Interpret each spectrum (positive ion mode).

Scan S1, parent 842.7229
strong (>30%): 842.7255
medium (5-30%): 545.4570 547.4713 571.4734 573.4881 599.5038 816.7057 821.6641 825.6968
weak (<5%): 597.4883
Ion formula C53H96NO6+; adduct and structure open. Class: Glycerolipids. Elutes at 587 s.
Assigned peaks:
- 545.4570 C35H61O4+
- 547.4713 C35H63O4+
- 571.4734 C37H63O4+
- 573.4881 C37H65O4+
- 597.4883 C39H65O4+
- 599.5038 C39H67O4+
- 816.7057 C51H94NO6+ (loss of C2H2)
- 825.6968 C53H93O6+ (loss of NH3)
- 842.7255 C53H96NO6+ precursor

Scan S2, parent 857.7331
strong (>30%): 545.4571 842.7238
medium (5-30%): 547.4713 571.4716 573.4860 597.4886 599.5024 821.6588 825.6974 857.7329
Ion formula C53H97N2O6+; adduct and structure open. Another ion of the same compound would help confirm this. Elutes at 587 s.

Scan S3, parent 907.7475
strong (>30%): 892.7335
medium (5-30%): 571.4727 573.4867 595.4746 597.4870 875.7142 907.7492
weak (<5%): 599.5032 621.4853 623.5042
Tentative composition C57H99N2O6+. Another ion of the same compound would help confirm this. Elutes at 587 s.

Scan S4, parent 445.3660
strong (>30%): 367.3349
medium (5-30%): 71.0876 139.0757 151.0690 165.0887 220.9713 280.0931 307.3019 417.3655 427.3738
Formula candidates: C29H49O3+, score 0.25; C24H49N2O5+, score 0.10. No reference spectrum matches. Elutes at 589 s.

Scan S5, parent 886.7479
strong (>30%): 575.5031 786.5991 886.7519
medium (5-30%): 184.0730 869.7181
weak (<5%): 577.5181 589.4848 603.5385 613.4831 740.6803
Ion formula C55H100NO7+; adduct and structure open. A better scan would help confirm this. Elutes at 590 s.

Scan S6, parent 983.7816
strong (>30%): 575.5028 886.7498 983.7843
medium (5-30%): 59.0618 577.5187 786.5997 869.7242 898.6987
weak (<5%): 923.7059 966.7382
Tentative composition C63H103N2O6+. Another ion of the same compound would help confirm this. Elutes at 591 s.
Assigned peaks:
- 786.5997 C51H80NO5+
- 886.7498 C62H96NO2+ (loss of CH7NO4)
- 898.6987 C58H92NO6+ (loss of C5H11N)
- 983.7843 C63H103N2O6+ precursor

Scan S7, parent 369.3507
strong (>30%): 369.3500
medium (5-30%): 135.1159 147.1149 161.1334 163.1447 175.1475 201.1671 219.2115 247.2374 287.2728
Ion formula C27H45+; adduct and structure open. Possibly formed in the source. Elutes at 591 s.

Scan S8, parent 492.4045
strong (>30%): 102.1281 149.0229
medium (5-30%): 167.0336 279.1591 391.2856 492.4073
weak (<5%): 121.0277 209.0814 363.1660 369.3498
Tentative composition C30H54NO4+. A better scan would help confirm this. Elutes at 591 s.
Assigned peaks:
- 102.1281 C6H16N+
- 149.0229 C8H5O3+
- 167.0336 C8H7O4+
- 279.1591 C16H23O4+
- 391.2856 C24H39O4+
- 492.4073 C30H54NO4+ precursor

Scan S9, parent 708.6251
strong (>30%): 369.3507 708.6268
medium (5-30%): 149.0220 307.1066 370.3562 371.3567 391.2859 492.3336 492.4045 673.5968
Tentative composition C47H82NO3+. Class: Steroids and steroid derivatives. Elutes at 591 s.
Assigned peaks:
- 369.3507 C27H45+
- 673.5968 C47H77O2+ (loss of H2O + NH3)
- 708.6268 C47H82NO3+ precursor
Ranked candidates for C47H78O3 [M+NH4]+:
- CCCCCC=CCC=CCC=CCC=CCCCC(=O)OC1CC(O)CC2CCC3C4CCC(C(C)CCCC(C)C)C4(C)CCC3C21C, p=0.11
- none of these, p=0.89

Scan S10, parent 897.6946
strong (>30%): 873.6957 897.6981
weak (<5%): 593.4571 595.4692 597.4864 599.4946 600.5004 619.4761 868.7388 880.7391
Tentative composition C57H94NaO6+. A better scan would help confirm this. Elutes at 593 s.

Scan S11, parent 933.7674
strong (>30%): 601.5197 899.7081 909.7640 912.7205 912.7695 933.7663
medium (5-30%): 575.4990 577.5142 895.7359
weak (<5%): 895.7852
Ion formula C59H101N2O6+; adduct and structure open. Another ion of the same compound would help confirm this. Much of the strong signal is not assigned to this ion. Elutes at 595 s.

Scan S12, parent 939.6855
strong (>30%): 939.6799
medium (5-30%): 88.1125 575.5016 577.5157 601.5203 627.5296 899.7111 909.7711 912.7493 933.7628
Tentative composition C59H96KO6+. Elutes at 595 s.
Assigned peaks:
- 575.5016 C37H67O4+
- 601.5203 C39H69O4+
- 627.5296 C43H72K+
- 899.7111 C59H95O6+ (loss of HK)
- 939.6799 C59H96KO6+ precursor

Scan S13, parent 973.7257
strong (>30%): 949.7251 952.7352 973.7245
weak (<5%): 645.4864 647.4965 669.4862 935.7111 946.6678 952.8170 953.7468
Tentative composition C63H98NaO6+. A better scan would help confirm this. Elutes at 598 s.

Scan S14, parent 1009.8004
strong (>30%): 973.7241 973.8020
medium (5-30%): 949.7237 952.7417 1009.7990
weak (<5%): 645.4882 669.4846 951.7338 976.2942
Tentative composition C65H105N2O6+. Another ion of the same compound would help confirm this. Elutes at 598 s.

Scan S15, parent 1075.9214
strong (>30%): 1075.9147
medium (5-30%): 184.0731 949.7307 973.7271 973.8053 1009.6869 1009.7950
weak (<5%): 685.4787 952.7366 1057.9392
Tentative composition C65H124N2O7P+. Elutes at 598 s.

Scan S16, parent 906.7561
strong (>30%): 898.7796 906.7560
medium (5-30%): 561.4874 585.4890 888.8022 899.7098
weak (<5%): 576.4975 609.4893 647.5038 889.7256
Ion formula C58H100NO6+; adduct and structure open. Elutes at 600 s.

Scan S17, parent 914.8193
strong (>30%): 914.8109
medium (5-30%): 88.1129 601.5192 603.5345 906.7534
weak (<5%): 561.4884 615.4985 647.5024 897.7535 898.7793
Tentative composition C58H108NO6+. Elutes at 601 s.
Assigned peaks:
- 561.4884 C36H65O4+
- 601.5192 C39H69O4+
- 603.5345 C39H71O4+
- 615.4985 C39H67O5+
- 914.8109 C58H108NO6+ precursor

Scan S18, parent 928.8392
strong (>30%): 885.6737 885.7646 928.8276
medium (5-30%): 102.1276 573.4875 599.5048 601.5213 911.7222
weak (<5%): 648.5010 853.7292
Ion formula C59H110NO6+; adduct and structure open. A better scan would help confirm this. Elutes at 602 s.

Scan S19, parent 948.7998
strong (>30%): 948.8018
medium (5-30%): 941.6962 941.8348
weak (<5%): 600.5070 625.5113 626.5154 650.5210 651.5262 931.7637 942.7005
Tentative composition C61H106NO6+. Elutes at 602 s.

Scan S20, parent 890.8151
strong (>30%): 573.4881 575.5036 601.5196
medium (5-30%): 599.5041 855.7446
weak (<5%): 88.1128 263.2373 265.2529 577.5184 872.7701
Tentative composition C56H108NO6+. Elutes at 612 s.

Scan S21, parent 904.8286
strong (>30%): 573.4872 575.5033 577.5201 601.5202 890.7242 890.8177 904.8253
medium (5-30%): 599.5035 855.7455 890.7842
Ion formula C57H110NO6+; adduct and structure open. Elutes at 612 s.

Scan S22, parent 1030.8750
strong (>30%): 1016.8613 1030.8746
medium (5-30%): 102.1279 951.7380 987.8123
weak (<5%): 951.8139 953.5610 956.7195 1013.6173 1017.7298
Tentative composition C67H116NO6+. A better scan would help confirm this. Elutes at 614 s.
Assigned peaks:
- 951.8139 C65H107O4+ (loss of C2H9NO2)
- 1016.8613 C66H114NO6+ (loss of CH2)
- 1030.8746 C67H116NO6+ precursor

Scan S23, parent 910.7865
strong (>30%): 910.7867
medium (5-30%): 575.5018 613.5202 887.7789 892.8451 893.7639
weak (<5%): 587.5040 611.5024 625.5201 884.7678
Ion formula C58H104NO6+; adduct and structure open. Class: Glycerolipids. Elutes at 615 s.
Assigned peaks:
- 575.5018 C37H67O4+
- 587.5040 C38H67O4+
- 611.5024 C40H67O4+
- 613.5202 C40H69O4+
- 625.5201 C41H69O4+
- 884.7678 C56H102NO6+ (loss of C2H2)
- 893.7639 C58H101O6+ (loss of NH3)
- 910.7867 C58H104NO6+ precursor

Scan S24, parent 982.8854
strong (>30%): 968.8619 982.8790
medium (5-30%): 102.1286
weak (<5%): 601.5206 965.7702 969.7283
Tentative composition C63H116NO6+. A better scan would help confirm this. Elutes at 621 s.
Assigned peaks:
- 968.8619 C62H114NO6+ (loss of CH2)
- 982.8790 C63H116NO6+ precursor

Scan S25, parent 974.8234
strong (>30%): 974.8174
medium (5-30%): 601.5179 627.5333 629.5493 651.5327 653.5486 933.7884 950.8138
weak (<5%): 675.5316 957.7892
Ion formula C63H108NO6+; adduct and structure open. Class: Glycerolipids. Elutes at 626 s.
Assigned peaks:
- 601.5179 C39H69O4+
- 627.5333 C41H71O4+
- 629.5493 C41H73O4+
- 651.5327 C43H71O4+
- 653.5486 C43H73O4+
- 675.5316 C45H71O4+
- 933.7884 C61H105O6+ (loss of C2H3N)
- 957.7892 C63H105O6+ (loss of NH3)
- 974.8174 C63H108NO6+ precursor

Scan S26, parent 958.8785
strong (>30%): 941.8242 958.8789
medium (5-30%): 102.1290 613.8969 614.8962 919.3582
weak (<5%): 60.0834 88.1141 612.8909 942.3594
Tentative composition C61H116NO6+. Elutes at 631 s.

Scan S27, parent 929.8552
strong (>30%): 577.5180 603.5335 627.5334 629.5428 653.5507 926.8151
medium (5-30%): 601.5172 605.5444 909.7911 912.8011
Ion formula C60H113O6+; adduct and structure open. Elutes at 636 s.

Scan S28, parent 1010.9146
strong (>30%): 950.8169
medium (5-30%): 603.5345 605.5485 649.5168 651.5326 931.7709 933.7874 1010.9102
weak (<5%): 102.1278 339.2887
Tentative composition C65H120NO6+. Much of the strong signal is not assigned to this ion. Elutes at 636 s.

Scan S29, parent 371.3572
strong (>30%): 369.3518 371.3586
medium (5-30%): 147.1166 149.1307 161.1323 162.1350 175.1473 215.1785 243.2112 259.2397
Fragments with one fitting formula: 161.1323 C12H17+, 147.1166 C11H15+. Formula: undetermined. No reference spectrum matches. Elutes at 637 s.

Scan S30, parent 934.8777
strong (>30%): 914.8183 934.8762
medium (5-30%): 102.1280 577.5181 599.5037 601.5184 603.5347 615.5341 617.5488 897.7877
Tentative composition C59H116NO6+. Much of the strong signal is not assigned to this ion. Elutes at 639 s.

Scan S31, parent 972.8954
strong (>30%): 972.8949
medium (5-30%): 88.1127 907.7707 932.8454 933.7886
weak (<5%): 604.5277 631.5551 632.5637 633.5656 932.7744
Tentative composition C62H118NO6+. Elutes at 644 s.

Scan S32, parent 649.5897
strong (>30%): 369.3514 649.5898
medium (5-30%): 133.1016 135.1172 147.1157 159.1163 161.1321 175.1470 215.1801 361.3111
A weak lead: CE 18:2, C45H76O2, [M+H]+. Elutes at 647 s.
Assigned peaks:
- 133.1016 C10H13+
- 135.1172 C10H15+
- 159.1163 C12H15+
- 161.1321 C12H17+
- 175.1470 C13H19+
- 215.1801 C16H23+
- 361.3111 C24H41O2+
- 369.3514 C27H45+
- 649.5898 C45H77O2+ precursor

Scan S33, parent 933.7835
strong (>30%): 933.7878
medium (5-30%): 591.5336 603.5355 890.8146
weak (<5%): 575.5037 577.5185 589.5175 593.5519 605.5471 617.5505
Tentative composition C59H106NaO6+. Class: Glycerolipids. Another ion of the same compound would help confirm this. Elutes at 648 s.

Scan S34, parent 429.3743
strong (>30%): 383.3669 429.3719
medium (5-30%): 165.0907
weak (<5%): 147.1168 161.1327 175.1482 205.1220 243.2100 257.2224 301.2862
Tentative composition C29H49O2+. A better scan would help confirm this. Elutes at 655 s.
Assigned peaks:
- 147.1168 C11H15+
- 161.1327 C12H17+
- 165.0907 C10H13O2+
- 383.3669 C28H47+ (loss of CH2O2)
- 429.3719 C29H49O2+ precursor

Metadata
Organism: Mus musculus
Study design: Mouse dams were fed control, Mediterranean or Western high-fat diets, with or without bisphenol A, before and during pregnancy and lactation. Offspring were weaned onto control diet and their plasma was profiled by untargeted LC-MS at 10 months. The study asks whether prenatal diet affects metabolic programming.
Preparation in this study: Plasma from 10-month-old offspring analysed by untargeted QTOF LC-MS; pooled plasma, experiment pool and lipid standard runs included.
Treatment: maternal Western diet plus BPA
Time: 10 months
Material: plasma
Study: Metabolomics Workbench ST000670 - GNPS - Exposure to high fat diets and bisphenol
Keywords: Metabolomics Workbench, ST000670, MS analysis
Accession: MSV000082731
